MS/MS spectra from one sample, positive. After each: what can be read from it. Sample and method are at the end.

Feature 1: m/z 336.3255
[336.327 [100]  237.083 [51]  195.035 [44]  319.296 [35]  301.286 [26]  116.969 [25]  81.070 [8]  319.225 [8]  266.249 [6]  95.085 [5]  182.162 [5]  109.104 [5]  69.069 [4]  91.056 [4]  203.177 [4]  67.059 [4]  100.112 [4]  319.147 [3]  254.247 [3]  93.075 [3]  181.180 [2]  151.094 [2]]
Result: Low-mass fragments fit 100.112 C6H14N+, 81.070 C6H9+, 69.069 C5H9+. RT 4.4 min.

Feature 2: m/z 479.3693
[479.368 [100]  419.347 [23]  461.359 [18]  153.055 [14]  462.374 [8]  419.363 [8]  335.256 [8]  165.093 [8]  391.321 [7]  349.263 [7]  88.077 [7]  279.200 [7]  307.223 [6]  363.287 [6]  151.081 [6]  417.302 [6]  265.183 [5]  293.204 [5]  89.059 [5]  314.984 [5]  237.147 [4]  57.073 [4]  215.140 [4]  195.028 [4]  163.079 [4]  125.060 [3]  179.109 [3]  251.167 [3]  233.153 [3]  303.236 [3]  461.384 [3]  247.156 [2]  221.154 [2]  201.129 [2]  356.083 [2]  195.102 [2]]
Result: Mass differences fit H2O to 461.359. Low-mass fragments fit 153.055 C8H9O3+, 125.060 C7H9O2+. RT 4.2 min.

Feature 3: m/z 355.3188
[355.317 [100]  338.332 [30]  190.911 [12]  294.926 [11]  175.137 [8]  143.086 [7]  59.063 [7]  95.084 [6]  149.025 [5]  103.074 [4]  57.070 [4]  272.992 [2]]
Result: Low-mass fragments fit 143.086 C11H11+, 57.070 C4H9+. RT 4.3 min.

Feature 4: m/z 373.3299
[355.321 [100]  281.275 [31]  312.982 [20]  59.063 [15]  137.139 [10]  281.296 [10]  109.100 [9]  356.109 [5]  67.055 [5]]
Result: Mass differences fit H2O to 355.321. Tentatively the lipid MG 19:0 (C22H44O4, [M+H]+). (p = 0.55). RT 4.3 min.

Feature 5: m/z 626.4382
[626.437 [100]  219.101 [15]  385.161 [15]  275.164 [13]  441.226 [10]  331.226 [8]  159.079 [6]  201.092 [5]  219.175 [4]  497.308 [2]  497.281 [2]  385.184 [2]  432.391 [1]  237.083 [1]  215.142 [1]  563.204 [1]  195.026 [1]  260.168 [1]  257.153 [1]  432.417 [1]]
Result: Tentatively CC(C)(C)c1cc(CCC(=O)OCC=CCOC(=O)CCc2cc(C(C)(C)C)c(O)c(C(C)(C)C)c2)cc(C(C)(C)C)c1O (C38H56O6, [M+NH4]+). (p = 0.55). RT 4.3 min.
Candidates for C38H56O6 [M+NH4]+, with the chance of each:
  CC(C)(C)c1cc(CCC(=O)OCC=CCOC(=O)CCc2cc(C(C)(C)C)c(O)c(C(C)(C)C)c2)cc(C(C)(C)C)c1O 55%
  none of these 45%

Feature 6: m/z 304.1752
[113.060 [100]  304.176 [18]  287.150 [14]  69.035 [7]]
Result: Mass differences fit NH3 to 287.150. Tentatively C=C(C)C(=O)OCCOCCOCCOC(=O)C(=C)C or a related isomer (C14H22O6, [M+NH4]+). Class: Carboxylic acids and derivatives. (p = 0.52). RT 4.4 min.
Candidates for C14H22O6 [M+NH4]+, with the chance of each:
  C=C(C)C(=O)OCCOCCOCCOC(=O)C(=C)C 47%
  none of these 53%

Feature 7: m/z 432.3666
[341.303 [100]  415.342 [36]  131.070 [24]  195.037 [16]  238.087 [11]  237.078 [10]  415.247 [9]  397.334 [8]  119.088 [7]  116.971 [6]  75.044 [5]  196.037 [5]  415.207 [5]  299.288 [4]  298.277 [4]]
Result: Mass differences fit NH3 to 415.342, C3H9NO2 to 341.303. Ion formula probably C24H50NO5+. RT 4.3 min.

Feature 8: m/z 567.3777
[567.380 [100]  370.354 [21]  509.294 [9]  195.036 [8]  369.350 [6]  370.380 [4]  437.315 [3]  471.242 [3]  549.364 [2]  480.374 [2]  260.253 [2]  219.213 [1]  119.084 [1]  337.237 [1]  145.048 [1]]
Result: Ion C29H56N2NaO5S+, likely [M+Na]+ of C29H56N2O5S; structure open. Class: Fatty Acyls. Another ion of the same compound would help confirm this. (p = 0.87). RT 4.2 min.

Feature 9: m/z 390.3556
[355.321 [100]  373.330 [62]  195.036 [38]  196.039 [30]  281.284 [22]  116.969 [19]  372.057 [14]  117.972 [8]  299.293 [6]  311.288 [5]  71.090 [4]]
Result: Mass differences fit NH3 to 373.330, H2O + NH3 to 355.321. Ion C22H48NO4+, likely [M+NH4]+ of C22H44O4; structure open. (p = 0.99). RT 4.3 min.

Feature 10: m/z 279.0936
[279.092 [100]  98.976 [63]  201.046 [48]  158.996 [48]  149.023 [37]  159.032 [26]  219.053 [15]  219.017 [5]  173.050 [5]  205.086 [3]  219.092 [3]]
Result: Composition C18H16OP+; not identified further. Much of the strong signal is not assigned to this ion. RT 4.3 min.

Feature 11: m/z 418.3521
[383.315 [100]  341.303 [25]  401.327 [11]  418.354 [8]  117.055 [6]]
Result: Mass differences fit NH3 to 401.327, H2O + NH3 to 383.315. Ion C23H48NO5+, likely [M+NH4]+ of C23H44O5; structure open. Class: Glycerolipids. (p = 0.99). RT 4.2 min.

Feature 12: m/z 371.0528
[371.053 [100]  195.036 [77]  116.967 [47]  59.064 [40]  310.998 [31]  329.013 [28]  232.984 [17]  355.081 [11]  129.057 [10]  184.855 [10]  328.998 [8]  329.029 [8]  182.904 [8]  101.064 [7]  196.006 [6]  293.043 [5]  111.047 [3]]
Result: Reads as metal adduct ion. This scan alone may not settle the call. (p = 0.74). RT 4.3 min.

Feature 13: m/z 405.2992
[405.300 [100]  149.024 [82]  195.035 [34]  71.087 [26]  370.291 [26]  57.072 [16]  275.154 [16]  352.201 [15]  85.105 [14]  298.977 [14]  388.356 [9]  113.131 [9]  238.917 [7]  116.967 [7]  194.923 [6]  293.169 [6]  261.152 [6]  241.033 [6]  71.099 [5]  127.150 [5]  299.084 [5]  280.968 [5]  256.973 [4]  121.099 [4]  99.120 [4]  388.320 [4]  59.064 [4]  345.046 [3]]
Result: Composition C25H41O4+; not identified further. RT 4.4 min.

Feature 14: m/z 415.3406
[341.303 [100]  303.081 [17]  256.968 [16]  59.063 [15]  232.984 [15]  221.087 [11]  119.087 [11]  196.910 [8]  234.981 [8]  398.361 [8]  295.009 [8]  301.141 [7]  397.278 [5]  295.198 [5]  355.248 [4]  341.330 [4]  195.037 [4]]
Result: Ion formula probably C24H47O5+. Class: Glycerolipids. (p = 0.54). RT 4.4 min.
Candidates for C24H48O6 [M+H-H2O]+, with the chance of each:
  3-(2,3-Dihydroxypropoxy)-2-hydroxypropyl stearate, CCCCCCCCCCCCCCCCCC(=O)OCC(O)COCC(O)CO 22%
  none of these 78%

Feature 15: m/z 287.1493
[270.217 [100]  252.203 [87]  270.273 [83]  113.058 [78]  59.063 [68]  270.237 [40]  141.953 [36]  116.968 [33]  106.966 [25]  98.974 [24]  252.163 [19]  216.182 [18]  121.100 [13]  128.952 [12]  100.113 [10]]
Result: Ion formula probably C14H23O6+. Much of the strong signal is not assigned to this ion. RT 4.3 min.

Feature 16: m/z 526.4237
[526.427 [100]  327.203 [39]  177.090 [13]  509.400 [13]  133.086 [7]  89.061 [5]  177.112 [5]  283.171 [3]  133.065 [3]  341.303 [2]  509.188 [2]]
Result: Mass differences fit NH3 to 509.400. Low-mass fragments fit 133.086 C6H13O3+, 89.061 C4H9O2+. RT 4.4 min.

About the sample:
Organism or sample type: Mus musculus
Time: 36 weeks of age
Treatment: high-fat diet (54% kcal lard)
Material: sciatic nerve
Strain: BTBR
Method: QTOF positive mode
Genotype: ob/+ heterozygote
Dataset: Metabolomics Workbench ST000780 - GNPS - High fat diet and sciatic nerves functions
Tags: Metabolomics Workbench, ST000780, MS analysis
